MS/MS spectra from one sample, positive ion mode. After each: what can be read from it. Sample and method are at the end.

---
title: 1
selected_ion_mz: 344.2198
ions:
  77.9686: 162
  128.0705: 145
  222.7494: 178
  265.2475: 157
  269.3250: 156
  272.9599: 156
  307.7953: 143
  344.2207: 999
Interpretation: Ion formula probably C16H35KNO4+. This ion alone may not settle the call. Observed at 0.9 min. Collision energy 25.

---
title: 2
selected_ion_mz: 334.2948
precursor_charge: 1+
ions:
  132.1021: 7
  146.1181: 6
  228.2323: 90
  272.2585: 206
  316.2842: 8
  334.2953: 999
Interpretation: C18H40NO4+; most likely C18H39NO4 as [M+H]+. No structure assigned. Observed at 0.9 min. Collision energy 25.

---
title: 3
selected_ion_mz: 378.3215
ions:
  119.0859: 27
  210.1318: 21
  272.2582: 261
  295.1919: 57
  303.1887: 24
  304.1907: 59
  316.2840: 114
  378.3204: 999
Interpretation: The ion is C20H44NO5+. A better scan would help confirm this. Observed at 0.9 min. Collision energy 25.

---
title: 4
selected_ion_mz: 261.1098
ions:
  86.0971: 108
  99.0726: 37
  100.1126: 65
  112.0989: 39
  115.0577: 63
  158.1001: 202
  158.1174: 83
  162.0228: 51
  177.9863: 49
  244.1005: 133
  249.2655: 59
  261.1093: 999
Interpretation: Small ions: 100.1126 C6H14N+, 86.0971 C5H12N+. Observed at 0.9 min. Collision energy 25.

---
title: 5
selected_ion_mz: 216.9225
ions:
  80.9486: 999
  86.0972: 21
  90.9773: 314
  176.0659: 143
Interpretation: Reads as salt cluster ion (C2H2O4ClNa4+). Confidence 0.97. The spectrum may be mixed. Observed at 0.8 min. Collision energy 25.

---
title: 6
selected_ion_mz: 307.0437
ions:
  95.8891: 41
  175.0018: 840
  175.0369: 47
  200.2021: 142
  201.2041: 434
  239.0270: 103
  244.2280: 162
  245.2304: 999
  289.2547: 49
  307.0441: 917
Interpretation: Ion formula probably C10H12KN4O5+. This ion alone may not settle the call. Observed at 0.9 min. Collision energy 25.

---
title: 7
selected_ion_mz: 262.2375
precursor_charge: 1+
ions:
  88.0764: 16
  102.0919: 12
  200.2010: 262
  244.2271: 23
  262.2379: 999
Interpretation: Tentatively 2-[2-(2-hydroxyethoxy)ethyl-octylamino]ethanol, CCCCCCCCN(CCO)CCOCCO (C14H31NO3, [M+H]+). Likely class: Organonitrogen compounds. Confidence 0.69. Observed at 0.8 min. Collision energy 25.
Chance of each structure for C14H31NO3 [M+H]+: 2-[2-(2-hydroxyethoxy)ethyl-octylamino]ethanol, CCCCCCCCN(CCO)CCOCCO: 0.69; other: 0.31
Peak formulas, by exact mass: 88.0764 C4H10NO+; 102.0919 C5H12NO+; 200.2010 C12H26NO+; 262.2379 precursor

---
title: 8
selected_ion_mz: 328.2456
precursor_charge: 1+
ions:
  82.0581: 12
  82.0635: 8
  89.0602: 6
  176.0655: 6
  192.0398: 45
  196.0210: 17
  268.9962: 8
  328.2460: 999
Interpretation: Ion formula probably C16H35NNaO4+. This ion alone may not settle the call. Observed at 0.8 min. Collision energy 25.

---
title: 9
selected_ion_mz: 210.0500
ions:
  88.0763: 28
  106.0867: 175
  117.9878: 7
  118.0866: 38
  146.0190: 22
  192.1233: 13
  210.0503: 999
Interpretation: Unassigned. Observed at 0.8 min. Collision energy 25.

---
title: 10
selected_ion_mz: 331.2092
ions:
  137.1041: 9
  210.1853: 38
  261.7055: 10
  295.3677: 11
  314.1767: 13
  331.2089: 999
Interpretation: The ion is C15H32NaO6+. This ion alone may not settle the call. Observed at 0.9 min. Collision energy 25.

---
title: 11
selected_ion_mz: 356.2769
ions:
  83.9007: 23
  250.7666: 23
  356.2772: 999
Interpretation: The ion is C18H39NNaO4+. This ion alone may not settle the call. Observed at 0.9 min. Collision energy 25.

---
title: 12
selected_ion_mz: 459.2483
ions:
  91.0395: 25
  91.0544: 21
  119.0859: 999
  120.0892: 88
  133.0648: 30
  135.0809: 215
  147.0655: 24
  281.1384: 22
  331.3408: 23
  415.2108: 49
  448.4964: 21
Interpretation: Formula candidates: C25H35N2O6+ (55% of fragment height). Small ions: 135.0809 C9H11O+, 119.0859 C9H11+. Observed at 0.9 min. Collision energy 25.

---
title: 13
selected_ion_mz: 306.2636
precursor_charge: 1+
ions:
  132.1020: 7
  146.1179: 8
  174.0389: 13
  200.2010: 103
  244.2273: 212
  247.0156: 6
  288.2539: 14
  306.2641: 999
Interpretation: Ion formula probably C16H36NO4+. Observed at 0.9 min. Collision energy 25.

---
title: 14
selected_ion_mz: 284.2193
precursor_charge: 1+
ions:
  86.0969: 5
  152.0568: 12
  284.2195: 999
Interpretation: The ion is C14H31NNaO3+. This ion alone may not settle the call. Observed at 0.9 min. Collision energy 25.

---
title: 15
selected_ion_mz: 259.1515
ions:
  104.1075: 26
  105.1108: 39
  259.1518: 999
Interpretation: The ion is C11H24NaO5+. This ion alone may not settle the call. Observed at 0.8 min. Collision energy 25.

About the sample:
Sample origin: Homo sapiens
Acquired on: Thermo Q Exactive Orbitrap
Sample metadata: material: renal cancer cells; genotype: STBD1 knockdown (shSTBD1); method: positive ion mode; strain: RCC4; medium: DMEM with 10% fetal bovine serum; extract: methanol-chloroform lipid extraction
Dataset: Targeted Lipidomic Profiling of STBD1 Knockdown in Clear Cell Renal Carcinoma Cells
